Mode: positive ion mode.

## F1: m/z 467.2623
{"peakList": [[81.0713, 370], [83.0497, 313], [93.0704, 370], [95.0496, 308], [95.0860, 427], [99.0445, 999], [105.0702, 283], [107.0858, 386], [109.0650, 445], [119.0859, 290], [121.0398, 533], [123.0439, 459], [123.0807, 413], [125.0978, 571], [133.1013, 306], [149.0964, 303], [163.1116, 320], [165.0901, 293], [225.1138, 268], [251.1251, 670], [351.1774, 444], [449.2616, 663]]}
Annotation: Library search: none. No formula scored well. By mass alone: 149.0964 C10H13O+, 133.1013 C10H13+, 119.0859 C9H11+, 109.0650 C7H9O+, 107.0858 C8H11+, 105.0702 C8H9+, 99.0445 C5H7O2+, 95.0860 C7H11+, 95.0496 C6H7O+, 93.0704 C7H9+, 83.0497 C5H7O+. tR 3.8 min.

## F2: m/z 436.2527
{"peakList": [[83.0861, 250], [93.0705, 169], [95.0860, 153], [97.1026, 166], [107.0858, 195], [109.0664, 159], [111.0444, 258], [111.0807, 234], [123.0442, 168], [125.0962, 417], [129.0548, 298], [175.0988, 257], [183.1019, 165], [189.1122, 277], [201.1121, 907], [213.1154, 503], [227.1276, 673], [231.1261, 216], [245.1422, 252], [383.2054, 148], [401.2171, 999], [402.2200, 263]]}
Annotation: Best ion formula, uncertain: C20H38NO9+. tR 3.9 min.
Annotated peaks: 401.2171 = C20H33O8+ loss of H2O + NH3; 383.2054 = C20H31O7+ loss of 2 H2O + NH3; 231.1261 = C14H17NO2+•; 227.1276 = C12H19O4+; 213.1154 = C14H15NO+•; 201.1121 = C10H17O4+; 189.1122 = C9H17O4+; 183.1019 = C10H15O3+; 175.0988 = C11H13NO+•; 129.0548 = C6H9O3+; 123.0442 = C7H7O2+; 111.0807 = C7H11O+; 111.0444 = C6H7O2+; 107.0858 = C8H11+; 95.0860 = C7H11+; 93.0705 = C7H9+; 83.0861 = C6H11+

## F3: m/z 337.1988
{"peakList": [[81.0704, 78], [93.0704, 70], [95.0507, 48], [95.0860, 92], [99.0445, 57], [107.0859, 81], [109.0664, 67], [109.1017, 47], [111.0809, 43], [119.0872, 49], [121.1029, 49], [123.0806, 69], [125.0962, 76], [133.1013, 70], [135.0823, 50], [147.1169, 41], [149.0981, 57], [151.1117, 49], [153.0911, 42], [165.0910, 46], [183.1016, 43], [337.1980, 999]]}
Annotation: Best ion formula, uncertain: C17H30NaO5+. This ion alone may not settle the call. tR 3.9 min.
Annotated peaks: 337.1980 = C17H30NaO5+ (precursor); 183.1016 = C10H15O3+ loss of C7H15NaO2; 165.0910 = C10H13O2+ loss of C7H17NaO3; 153.0911 = C9H13O2+ loss of C8H17NaO3; 151.1117 = C10H15O+ loss of C7H15NaO4; 147.1169 = C11H15+ loss of C6H15NaO5; 133.1013 = C10H13+; 111.0809 = C7H11O+; 109.1017 = C8H13+; 107.0859 = C8H11+; 99.0445 = C5H7O2+; 95.0860 = C7H11+; 93.0704 = C7H9+; 81.0704 = C6H9+

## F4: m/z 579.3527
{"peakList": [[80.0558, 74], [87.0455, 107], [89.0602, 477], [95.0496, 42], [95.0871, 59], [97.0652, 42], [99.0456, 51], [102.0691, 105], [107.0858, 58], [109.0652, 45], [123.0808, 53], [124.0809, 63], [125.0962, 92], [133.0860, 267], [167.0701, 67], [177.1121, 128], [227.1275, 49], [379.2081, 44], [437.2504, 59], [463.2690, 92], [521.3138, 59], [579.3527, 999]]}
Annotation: Best ion formula, uncertain: C32H51O9+. A better scan would help confirm this. tR 3.9 min.
Annotated peaks: 579.3527 = C32H51O9+ (precursor); 521.3138 = C29H45O8+ loss of C3H6O; 463.2690 = C26H39O7+ loss of C6H12O2; 227.1275 = C12H19O4+; 167.0701 = C9H11O3+; 109.0652 = C7H9O+; 107.0858 = C8H11+; 97.0652 = C6H9O+; 95.0496 = C6H7O+

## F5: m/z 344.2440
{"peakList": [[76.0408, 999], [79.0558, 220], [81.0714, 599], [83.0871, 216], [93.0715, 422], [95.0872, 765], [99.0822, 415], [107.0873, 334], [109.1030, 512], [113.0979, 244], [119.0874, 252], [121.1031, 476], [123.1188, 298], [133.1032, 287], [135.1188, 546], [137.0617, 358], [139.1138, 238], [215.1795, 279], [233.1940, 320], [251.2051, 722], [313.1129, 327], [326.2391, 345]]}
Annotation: Best ion formula, uncertain: C18H34NO5+. This ion alone may not settle the call. Some main peaks are unassigned, so the spectrum may be mixed. tR 3.9 min.

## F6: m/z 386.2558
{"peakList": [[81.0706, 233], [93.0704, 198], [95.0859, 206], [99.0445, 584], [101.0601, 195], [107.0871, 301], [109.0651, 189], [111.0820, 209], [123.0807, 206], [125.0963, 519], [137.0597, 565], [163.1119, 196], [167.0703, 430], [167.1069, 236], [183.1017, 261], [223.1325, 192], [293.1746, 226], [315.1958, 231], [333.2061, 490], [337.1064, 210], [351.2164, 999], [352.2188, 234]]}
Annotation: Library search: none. No formula scored well. By mass alone: 163.1119 C11H15O+, 109.0651 C7H9O+, 101.0601 C5H9O2+, 99.0445 C5H7O2+, 95.0859 C7H11+, 93.0704 C7H9+, 81.0706 C6H9+. tR 3.7 min.

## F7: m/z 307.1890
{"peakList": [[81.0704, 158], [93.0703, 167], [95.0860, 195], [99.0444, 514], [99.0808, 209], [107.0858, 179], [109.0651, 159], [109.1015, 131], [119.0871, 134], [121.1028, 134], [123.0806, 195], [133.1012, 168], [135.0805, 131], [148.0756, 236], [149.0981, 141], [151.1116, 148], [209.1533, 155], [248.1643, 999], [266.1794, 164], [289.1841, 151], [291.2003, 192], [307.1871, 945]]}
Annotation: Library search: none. No formula scored well. By mass alone: 151.1116 C10H15O+, 133.1012 C10H13+, 109.1015 C8H13+, 109.0651 C7H9O+, 107.0858 C8H11+, 99.0808 C6H11O+, 99.0444 C5H7O2+, 95.0860 C7H11+, 93.0703 C7H9+, 81.0704 C6H9+. tR 3.9 min.

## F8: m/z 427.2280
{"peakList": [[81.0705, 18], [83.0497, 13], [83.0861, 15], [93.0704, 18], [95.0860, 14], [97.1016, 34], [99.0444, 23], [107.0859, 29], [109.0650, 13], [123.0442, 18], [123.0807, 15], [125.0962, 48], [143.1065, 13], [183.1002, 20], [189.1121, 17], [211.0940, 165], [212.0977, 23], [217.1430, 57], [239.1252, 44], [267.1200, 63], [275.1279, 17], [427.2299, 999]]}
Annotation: Best ion formula, uncertain: C20H36NaO8+. tR 3.8 min.
Annotated peaks: 427.2299 = C20H36NaO8+ (precursor); 267.1200 = C12H20NaO5+ loss of C8H16O3; 239.1252 = C11H20NaO4+ loss of C9H16O4; 217.1430 = C11H21O4+; 211.0940 = C9H16NaO4+; 189.1121 = C9H17O4+; 183.1002 = C8H16NaO3+; 143.1065 = C8H15O2+; 123.0442 = C7H7O2+; 109.0650 = C7H9O+; 107.0859 = C8H11+; 99.0444 = C5H7O2+; 97.1016 = C7H13+; 95.0860 = C7H11+; 93.0704 = C7H9+; 83.0861 = C6H11+; 83.0497 = C5H7O+; 81.0705 = C6H9+

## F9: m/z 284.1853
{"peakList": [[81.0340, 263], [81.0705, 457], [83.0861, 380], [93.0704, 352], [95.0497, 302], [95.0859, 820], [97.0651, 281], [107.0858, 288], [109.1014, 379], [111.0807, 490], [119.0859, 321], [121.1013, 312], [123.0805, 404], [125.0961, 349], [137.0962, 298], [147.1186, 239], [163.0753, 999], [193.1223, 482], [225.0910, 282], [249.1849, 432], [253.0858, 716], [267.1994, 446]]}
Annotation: Likely formula C15H22O4 ([M+NH4]+, ion C15H26NO4+). tR 3.8 min.
Annotated peaks: 193.1223 = C12H17O2+ loss of C3H9NO2; 137.0962 = C9H13O+ loss of C6H13NO3; 121.1013 = C9H13+ loss of C6H13NO4; 119.0859 = C9H11+ loss of C6H15NO4; 111.0807 = C7H11O+ loss of C8H15NO3; 109.1014 = C8H13+ loss of C7H13NO4; 107.0858 = C8H11+ loss of C7H15NO4; 97.0651 = C6H9O+ loss of C9H17NO3; 95.0859 = C7H11+ loss of C8H15NO4; 95.0497 = C6H7O+ loss of C9H19NO3; 93.0704 = C7H9+ loss of C8H17NO4; 83.0861 = C6H11+; 81.0705 = C6H9+; 81.0340 = C5H5O+

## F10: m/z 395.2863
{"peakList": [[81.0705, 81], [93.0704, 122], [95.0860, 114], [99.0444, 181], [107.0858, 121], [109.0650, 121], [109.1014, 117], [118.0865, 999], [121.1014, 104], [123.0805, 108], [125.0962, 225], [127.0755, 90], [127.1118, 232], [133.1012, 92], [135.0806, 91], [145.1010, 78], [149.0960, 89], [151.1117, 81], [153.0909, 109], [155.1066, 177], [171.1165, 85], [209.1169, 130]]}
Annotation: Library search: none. No formula scored well. By mass alone: 171.1165 C13H15+, 155.1066 C9H15O2+, 151.1117 C10H15O+, 149.0960 C10H13O+, 145.1010 C11H13+, 133.1012 C10H13+, 127.1118 C8H15O+, 127.0755 C7H11O2+, 121.1014 C9H13+, 118.0865 C5H12NO2+, 109.1014 C8H13+, 109.0650 C7H9O+, 107.0858 C8H11+, 99.0444 C5H7O2+, 95.0860 C7H11+, 93.0704 C7H9+, 81.0705 C6H9+. tR 3.8 min.

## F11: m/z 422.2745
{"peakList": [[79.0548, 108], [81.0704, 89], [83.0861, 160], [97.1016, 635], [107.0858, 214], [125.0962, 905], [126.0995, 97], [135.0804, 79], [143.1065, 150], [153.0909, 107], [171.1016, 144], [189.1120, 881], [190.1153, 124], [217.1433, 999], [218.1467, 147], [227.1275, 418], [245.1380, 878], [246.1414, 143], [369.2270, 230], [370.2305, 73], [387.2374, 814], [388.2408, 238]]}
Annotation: Best ion formula, uncertain: C20H40NO8+. tR 3.8 min.
Annotated peaks: 387.2374 = C20H35O7+ loss of H2O + NH3; 369.2270 = C20H33O6+ loss of 2 H2O + NH3; 245.1380 = C12H21O5+ loss of C8H19NO3; 227.1275 = C12H19O4+ loss of C8H21NO4; 217.1433 = C11H21O4+; 189.1120 = C9H17O4+; 171.1016 = C9H15O3+; 153.0909 = C9H13O2+; 143.1065 = C8H15O2+; 107.0858 = C8H11+; 97.1016 = C7H13+; 83.0861 = C6H11+; 81.0704 = C6H9+; 79.0548 = C6H7+

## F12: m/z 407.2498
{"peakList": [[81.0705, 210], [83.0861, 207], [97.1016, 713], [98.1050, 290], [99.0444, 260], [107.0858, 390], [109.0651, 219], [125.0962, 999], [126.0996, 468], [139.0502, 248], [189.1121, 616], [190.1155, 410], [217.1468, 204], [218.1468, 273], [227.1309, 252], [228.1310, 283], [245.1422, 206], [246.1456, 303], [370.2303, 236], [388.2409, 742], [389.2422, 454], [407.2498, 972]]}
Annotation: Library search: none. No formula scored well. By mass alone: 139.0502 C6H7N2O2+, 109.0651 C7H9O+, 107.0858 C8H11+, 99.0444 C5H7O2+, 97.1016 C7H13+, 83.0861 C6H11+, 81.0705 C6H9+. tR 3.9 min.

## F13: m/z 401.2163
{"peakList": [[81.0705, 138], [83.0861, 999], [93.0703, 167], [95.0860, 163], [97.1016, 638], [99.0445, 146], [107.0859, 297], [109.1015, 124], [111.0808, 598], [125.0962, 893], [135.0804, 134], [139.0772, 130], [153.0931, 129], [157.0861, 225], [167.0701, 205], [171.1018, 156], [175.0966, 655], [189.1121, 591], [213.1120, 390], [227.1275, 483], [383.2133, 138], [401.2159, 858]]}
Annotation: Best ion formula, uncertain: C20H33O8+. Possibly formed in the source. tR 3.9 min.
Annotated peaks: 401.2159 = C20H33O8+ (precursor); 227.1275 = C12H19O4+ loss of C8H14O4; 213.1120 = C11H17O4+ loss of C9H16O4; 189.1121 = C9H17O4+; 175.0966 = C8H15O4+; 171.1018 = C9H15O3+; 167.0701 = C9H11O3+; 157.0861 = C8H13O3+; 111.0808 = C7H11O+; 109.1015 = C8H13+; 107.0859 = C8H11+; 99.0445 = C5H7O2+; 97.1016 = C7H13+; 95.0860 = C7H11+; 93.0703 = C7H9+; 83.0861 = C6H11+; 81.0705 = C6H9+

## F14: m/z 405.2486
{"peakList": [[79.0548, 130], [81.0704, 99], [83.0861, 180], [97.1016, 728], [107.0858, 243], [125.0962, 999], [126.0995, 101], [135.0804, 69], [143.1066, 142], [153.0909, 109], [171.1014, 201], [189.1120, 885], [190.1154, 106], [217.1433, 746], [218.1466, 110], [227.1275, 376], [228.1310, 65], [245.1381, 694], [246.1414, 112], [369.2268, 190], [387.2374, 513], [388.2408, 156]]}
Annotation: Best ion formula, uncertain: C20H37O8+. tR 3.8 min.
Annotated peaks: 387.2374 = C20H35O7+ loss of H2O; 369.2268 = C20H33O6+ loss of 2 H2O; 245.1381 = C12H21O5+ loss of C8H16O3; 227.1275 = C12H19O4+ loss of C8H18O4; 217.1433 = C11H21O4+ loss of C9H16O4; 189.1120 = C9H17O4+; 171.1014 = C9H15O3+; 153.0909 = C9H13O2+; 143.1066 = C8H15O2+; 107.0858 = C8H11+; 97.1016 = C7H13+; 83.0861 = C6H11+; 81.0704 = C6H9+; 79.0548 = C6H7+

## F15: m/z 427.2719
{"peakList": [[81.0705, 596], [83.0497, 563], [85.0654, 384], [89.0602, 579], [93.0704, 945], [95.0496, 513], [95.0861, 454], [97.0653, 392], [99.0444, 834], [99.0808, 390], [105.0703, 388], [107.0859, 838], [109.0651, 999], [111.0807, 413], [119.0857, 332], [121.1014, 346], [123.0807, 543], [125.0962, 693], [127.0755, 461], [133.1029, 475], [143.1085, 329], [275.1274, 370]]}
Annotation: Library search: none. No formula scored well. By mass alone: 127.0755 C7H11O2+, 121.1014 C9H13+, 119.0857 C9H11+, 111.0807 C7H11O+, 109.0651 C7H9O+, 107.0859 C8H11+, 105.0703 C8H9+, 99.0808 C6H11O+, 99.0444 C5H7O2+, 97.0653 C6H9O+, 95.0861 C7H11+, 95.0496 C6H7O+, 93.0704 C7H9+, 89.0602 C4H9O2+, 85.0654 C5H9O+, 83.0497 C5H7O+, 81.0705 C6H9+. Often a marker: 89.0602 (polyethylene glycol unit); isomers are possible. tR 3.7 min.

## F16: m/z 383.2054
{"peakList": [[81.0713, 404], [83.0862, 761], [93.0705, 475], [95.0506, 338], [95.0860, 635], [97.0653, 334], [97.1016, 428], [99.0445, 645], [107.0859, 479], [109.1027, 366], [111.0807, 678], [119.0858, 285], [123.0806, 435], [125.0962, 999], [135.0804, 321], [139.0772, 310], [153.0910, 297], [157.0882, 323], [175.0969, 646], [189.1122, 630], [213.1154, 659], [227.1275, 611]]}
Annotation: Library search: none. Candidate ion formulas, none certain: C20H31O7+ (score 0.24, explains 74%). By mass alone: 119.0858 C9H11+, 111.0807 C7H11O+, 107.0859 C8H11+, 99.0445 C5H7O2+, 97.1016 C7H13+, 97.0653 C6H9O+, 95.0860 C7H11+, 93.0705 C7H9+, 83.0862 C6H11+. tR 3.8 min.

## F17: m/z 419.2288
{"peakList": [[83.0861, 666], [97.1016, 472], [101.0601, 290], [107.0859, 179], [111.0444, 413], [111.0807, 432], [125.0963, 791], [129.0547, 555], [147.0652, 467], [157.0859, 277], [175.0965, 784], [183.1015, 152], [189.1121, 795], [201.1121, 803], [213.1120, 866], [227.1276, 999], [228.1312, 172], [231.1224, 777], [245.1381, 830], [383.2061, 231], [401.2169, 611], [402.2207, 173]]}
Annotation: Likely magnesium adduct ion: MgC17H36N4O4Cl+. tR 3.8 min.

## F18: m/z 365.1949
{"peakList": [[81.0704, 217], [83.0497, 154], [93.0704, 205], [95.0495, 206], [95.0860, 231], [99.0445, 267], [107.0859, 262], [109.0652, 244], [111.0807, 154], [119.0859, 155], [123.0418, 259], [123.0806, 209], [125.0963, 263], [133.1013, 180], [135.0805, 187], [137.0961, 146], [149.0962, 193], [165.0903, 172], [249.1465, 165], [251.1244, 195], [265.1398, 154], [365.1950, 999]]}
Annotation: Best ion formula, uncertain: C20H29O6+. tR 3.9 min.
Annotated peaks: 365.1950 = C20H29O6+ (precursor); 165.0903 = C10H13O2+; 149.0962 = C10H13O+; 137.0961 = C9H13O+; 133.1013 = C10H13+; 119.0859 = C9H11+; 111.0807 = C7H11O+; 109.0652 = C7H9O+; 107.0859 = C8H11+; 99.0445 = C5H7O2+; 95.0860 = C7H11+; 95.0495 = C6H7O+; 93.0704 = C7H9+; 83.0497 = C5H7O+; 81.0704 = C6H9+

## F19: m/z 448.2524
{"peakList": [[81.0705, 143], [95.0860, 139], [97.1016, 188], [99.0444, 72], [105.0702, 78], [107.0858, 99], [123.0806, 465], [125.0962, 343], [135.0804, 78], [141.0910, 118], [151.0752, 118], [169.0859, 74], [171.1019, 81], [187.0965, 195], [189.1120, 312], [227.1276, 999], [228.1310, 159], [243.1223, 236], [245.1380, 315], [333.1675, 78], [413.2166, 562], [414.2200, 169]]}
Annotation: Best ion formula, uncertain: C21H38NO9+. tR 3.8 min.
Annotated peaks: 413.2166 = C21H33O8+ loss of H2O + NH3; 245.1380 = C12H21O5+; 243.1223 = C12H19O5+; 227.1276 = C12H19O4+; 189.1120 = C9H17O4+; 187.0965 = C9H15O4+; 171.1019 = C9H15O3+; 169.0859 = C9H13O3+; 151.0752 = C9H11O2+; 141.0910 = C8H13O2+; 107.0858 = C8H11+; 105.0702 = C8H9+; 99.0444 = C5H7O2+; 97.1016 = C7H13+; 95.0860 = C7H11+; 81.0705 = C6H9+

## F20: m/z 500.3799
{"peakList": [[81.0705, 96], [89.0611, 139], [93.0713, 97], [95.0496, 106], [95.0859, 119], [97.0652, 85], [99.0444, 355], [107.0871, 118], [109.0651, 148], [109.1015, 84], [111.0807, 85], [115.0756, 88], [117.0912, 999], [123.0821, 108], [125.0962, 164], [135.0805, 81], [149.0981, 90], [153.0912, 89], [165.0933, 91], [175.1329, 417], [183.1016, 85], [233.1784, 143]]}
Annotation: Tentatively PPG (8), CC(O)COC(C)COC(C)COC(C)COC(C)COC(C)COC(C)COC(C)CO or a related isomer (C24H50O9, [M+NH4]+). tR 3.9 min.
Annotated peaks: 233.1784 = C15H23NO+•; 183.1016 = C10H15O3+; 175.1329 = C9H19O3+; 153.0912 = C9H13O2+; 117.0912 = C6H13O2+; 115.0756 = C6H11O2+; 111.0807 = C7H11O+; 109.1015 = C8H13+; 109.0651 = C7H9O+; 99.0444 = C5H7O2+; 97.0652 = C6H9O+; 95.0859 = C7H11+; 95.0496 = C6H7O+; 81.0705 = C6H9+
Candidates for C24H50O9 [M+NH4]+, with the chance of each: PPG (8), CC(O)COC(C)COC(C)COC(C)COC(C)COC(C)COC(C)COC(C)CO: 22%; CC(O)COC(C)COC(C)COC(C)COCC(C)OCC(C)OCC(C)OCC(C)O: 4%; OCCCOCCCOCCCOCCCOCCCOCCCOCCCOCCCO: 3%; none of these: 71%

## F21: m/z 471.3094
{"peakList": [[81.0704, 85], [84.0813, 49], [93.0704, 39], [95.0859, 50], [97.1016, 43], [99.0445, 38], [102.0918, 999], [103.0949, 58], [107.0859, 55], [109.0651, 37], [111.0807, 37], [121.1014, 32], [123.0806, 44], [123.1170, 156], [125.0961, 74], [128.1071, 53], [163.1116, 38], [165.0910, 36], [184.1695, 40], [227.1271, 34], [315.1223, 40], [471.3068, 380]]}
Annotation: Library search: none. No formula scored well. By mass alone: 128.1071 C7H14NO+, 123.1170 C9H15+, 107.0859 C8H11+, 102.0918 C5H12NO+, 81.0704 C6H9+. tR 3.9 min.

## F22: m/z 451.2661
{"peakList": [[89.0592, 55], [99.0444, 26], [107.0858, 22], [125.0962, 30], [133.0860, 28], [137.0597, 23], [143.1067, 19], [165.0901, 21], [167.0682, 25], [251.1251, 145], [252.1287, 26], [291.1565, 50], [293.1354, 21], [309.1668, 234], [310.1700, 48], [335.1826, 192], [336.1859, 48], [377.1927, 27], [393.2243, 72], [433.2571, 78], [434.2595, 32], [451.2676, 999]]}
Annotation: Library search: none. Candidate ion formulas, none certain: C23H40NaO7+ (score 0.77, explains 80%). If right, neutral C23H40O7, [M+Na]+. If C23H40NaO7+: assigned ions: 433.2571 C23H38NaO6+, 393.2243 C20H34NaO6+, 377.1927 C19H30NaO6+, 335.1826 C17H28NaO5+, 309.1668 C15H26NaO5+, 293.1354 C14H22NaO5+, 291.1565 C15H24NaO4+, 251.1251 C12H20NaO4+, 167.0682 C7H12NaO3+, 143.1067 C8H15O2+, 137.0597 C8H9O2+, 133.0860 C6H13O3+, 107.0858 C8H11+, 99.0444 C5H7O2+, 89.0592 C4H9O2+. Losses from the precursor: H2O to 433.2571. tR 3.7 min.

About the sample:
Listed for the study as a whole: Homo sapiens, environmental samples
Instrument: Orbitrap (Q-Exactive)
Study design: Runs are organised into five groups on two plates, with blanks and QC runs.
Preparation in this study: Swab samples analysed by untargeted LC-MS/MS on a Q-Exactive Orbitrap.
Material: swab
MassIVE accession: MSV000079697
